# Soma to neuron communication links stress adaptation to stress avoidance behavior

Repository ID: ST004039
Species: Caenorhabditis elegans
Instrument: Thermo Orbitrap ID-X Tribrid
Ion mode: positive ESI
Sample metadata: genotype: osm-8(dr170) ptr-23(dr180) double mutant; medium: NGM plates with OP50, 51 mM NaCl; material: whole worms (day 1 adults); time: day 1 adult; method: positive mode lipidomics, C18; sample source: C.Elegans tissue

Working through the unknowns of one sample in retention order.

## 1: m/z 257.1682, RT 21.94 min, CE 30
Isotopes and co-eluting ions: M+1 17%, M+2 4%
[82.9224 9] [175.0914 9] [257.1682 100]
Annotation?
Composition C13H25N2OS+; not identified further. A better scan would help confirm this.

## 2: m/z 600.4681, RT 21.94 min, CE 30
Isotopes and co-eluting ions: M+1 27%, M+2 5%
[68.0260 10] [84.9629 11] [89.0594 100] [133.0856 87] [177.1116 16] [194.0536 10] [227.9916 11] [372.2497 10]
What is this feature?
Peaks explained: 177.1116 C8H17O4+, 133.0856 C6H13O3+, 89.0594 C4H9O2+. [M+NH4]+ of C30H62O10; probably Polidocanol, CCCCCCCCCCCCOCCOCCOCCOCCOCCOCCOCCOCCOCCO or a near isomer. (p = 0.85).
Candidates for C30H62O10 [M+NH4]+, with the chance of each: 0.85 Polidocanol, CCCCCCCCCCCCOCCOCCOCCOCCOCCOCCOCCOCCOCCO; 0.15 something else

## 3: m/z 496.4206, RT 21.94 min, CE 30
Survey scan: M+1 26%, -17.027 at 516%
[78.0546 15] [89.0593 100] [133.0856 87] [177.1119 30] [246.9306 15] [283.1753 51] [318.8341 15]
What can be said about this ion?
C26H58NO7+; most likely C26H54O7 as [M+NH4]+. No structure assigned. (p = 0.90).
Candidates for C26H54O7 [M+NH4]+, with the chance of each: 0.30 3,6,9,12,15,18-Hexaoxadotriacontan-1-ol, CCCCCCCCCCCCCCOCCOCCOCCOCCOCCOCCO; 0.07 CCCCCCCCCCCCC(C)OCCOCCOCCOCCOCCOCCO (in silico); 0.63 something else

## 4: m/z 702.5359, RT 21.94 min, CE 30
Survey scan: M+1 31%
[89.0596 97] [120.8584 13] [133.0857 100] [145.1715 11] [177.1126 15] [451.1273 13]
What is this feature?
C35H76NO12+; most likely C35H72O12 as [M+NH4]+. No structure assigned. (p = 0.83).
Candidates for C35H72O12 [M+NH4]+, with the chance of each: 0.46 CCCCCCCCCCCCCOCCOCCOCCOCCOCCOCCOCCOCCOCCOCCOCCO; 0.04 CC(C)CCCCCCCCCCOCCOCCOCCOCCOCCOCCOCCOCCOCCOCCOCCO; 0.50 something else

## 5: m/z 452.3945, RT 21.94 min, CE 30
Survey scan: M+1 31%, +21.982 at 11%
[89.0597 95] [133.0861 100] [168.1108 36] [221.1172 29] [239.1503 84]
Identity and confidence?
C24H54NO6+; most likely C24H50O6 as [M+NH4]+. No structure assigned. (p = 0.72).
Candidates for C24H50O6 [M+NH4]+, with the chance of each: 0.26 CCCCCCCCCCCCCCOCCOCCOCCOCCOCCO; 0.74 something else

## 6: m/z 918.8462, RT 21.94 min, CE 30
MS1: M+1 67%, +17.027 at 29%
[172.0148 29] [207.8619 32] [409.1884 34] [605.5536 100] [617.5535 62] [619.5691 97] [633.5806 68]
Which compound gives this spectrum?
Tentative composition C58H112NO6+.

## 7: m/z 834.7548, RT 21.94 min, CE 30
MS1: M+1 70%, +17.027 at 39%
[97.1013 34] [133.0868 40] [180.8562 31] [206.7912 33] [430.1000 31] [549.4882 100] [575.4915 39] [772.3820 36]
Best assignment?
Tentative composition C52H100NO6+.

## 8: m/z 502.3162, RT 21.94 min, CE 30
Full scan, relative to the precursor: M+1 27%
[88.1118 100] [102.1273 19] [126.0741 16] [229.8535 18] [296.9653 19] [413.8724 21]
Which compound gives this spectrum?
Candidate ion formulas, none certain: C29H44NO6+ (45% of fragment height). By mass alone: 102.1273 C6H16N+, 88.1118 C5H14N+.

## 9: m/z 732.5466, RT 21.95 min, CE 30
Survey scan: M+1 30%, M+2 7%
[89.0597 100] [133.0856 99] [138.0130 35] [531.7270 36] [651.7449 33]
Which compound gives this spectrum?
Fragments: 133.0856 C6H13O3+, 89.0597 C4H9O2+. C36H78NO13+; most likely C36H74O13 as [M+NH4]+. No structure assigned. (p = 0.72).
Candidates for C36H74O13 [M+NH4]+, with the chance of each: 0.26 CCCCCCCCCCCCOCCOCCOCCOCCOCCOCCOCCOCCOCCOCCOCCOCCO; 0.03 CCCCCCOCCOCCOCCOCCOCCOCCOCCOCCOCCOCCOCCOCCOCCCCCC; 0.71 something else

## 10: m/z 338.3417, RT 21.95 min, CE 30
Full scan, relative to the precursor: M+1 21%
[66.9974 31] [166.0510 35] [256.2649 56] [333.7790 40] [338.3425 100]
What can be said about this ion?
Tentative composition C22H44NO+. A better scan would help confirm this.

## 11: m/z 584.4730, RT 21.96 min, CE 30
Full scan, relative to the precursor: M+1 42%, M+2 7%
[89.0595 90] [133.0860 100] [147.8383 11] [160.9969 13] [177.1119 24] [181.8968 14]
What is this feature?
Main product ions: 177.1119 C8H17O4+, 133.0860 C6H13O3+, 89.0595 C4H9O2+. [M+NH4]+ of C30H62O9; a weak lead is CCCCCCCCCCCCCCOCCOCCOCCOCCOCCOCCOCCOCCO or something close to it. (p = 0.59).
Candidates for C30H62O9 [M+NH4]+, with the chance of each: 0.59 CCCCCCCCCCCCCCOCCOCCOCCOCCOCCOCCOCCOCCO; 0.41 something else

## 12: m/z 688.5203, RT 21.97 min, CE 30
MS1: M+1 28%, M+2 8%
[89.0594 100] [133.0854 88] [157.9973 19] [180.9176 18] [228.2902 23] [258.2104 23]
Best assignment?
Fragment formulas: 133.0854 C6H13O3+, 89.0594 C4H9O2+. Tentative composition C34H74NO12+. (p = 0.69).
Candidates for C34H70O12 [M+NH4]+, with the chance of each: 0.16 CCCCCCCCCCCCOCCOCCOCCOCCOCCOCCOCCOCCOCCOCCOCCO; 0.03 CCCCCCCOCCOCCOCCOCCOCCOCCOCCOCCOCCOCCOCCOCCCCC; 0.81 something else

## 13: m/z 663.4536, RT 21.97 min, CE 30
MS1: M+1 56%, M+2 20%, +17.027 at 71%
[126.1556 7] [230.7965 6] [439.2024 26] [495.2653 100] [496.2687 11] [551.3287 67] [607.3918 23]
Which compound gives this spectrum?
Fragments: 551.3287 C34H48O4P+, 495.2653 C30H40O4P+. [M+H]+ of C42H63O4P, probably Tris(2,4-di-tert-butylphenyl)phosphate, CC(C)(C)c1ccc(OP(=O)(Oc2ccc(C(C)(C)C)cc2C(C)(C)C)Oc2ccc(C(C)(C)C)cc2C(C)(C)C)c(C(C)(C)C)c1. (p = 0.81).
Candidates for C42H63O4P [M+H]+, with the chance of each: 0.81 Tris(2,4-di-tert-butylphenyl)phosphate, CC(C)(C)c1ccc(OP(=O)(Oc2ccc(C(C)(C)C)cc2C(C)(C)C)Oc2ccc(C(C)(C)C)cc2C(C)(C)C)c(C(C)(C)C)c1; 0.19 something else

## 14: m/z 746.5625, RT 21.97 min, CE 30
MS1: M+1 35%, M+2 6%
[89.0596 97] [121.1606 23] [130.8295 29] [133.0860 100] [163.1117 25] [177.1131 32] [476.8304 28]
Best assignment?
Tentative composition C37H80NO13+. (p = 0.56).
Candidates for C37H76O13 [M+NH4]+, with the chance of each: 0.10 CCCCCCCCCCCCCOCCOCCOCCOCCOCCOCCOCCOCCOCCOCCOCCOCCO; 0.90 something else

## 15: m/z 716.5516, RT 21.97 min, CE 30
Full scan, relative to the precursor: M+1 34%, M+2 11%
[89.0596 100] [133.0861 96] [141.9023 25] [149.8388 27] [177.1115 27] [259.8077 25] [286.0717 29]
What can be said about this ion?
C36H78NO12+; most likely C36H74O12 as [M+NH4]+. No structure assigned. (p = 0.79).
Candidates for C36H74O12 [M+NH4]+, with the chance of each: 0.30 CCCCCCCCCCCCCCOCCOCCOCCOCCOCCOCCOCCOCCOCCOCCOCCO; 0.70 something else

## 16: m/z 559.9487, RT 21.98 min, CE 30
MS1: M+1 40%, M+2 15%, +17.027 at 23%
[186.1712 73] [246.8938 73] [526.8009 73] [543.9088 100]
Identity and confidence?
Likely inorganic or metal-containing ion. (p = 0.65)
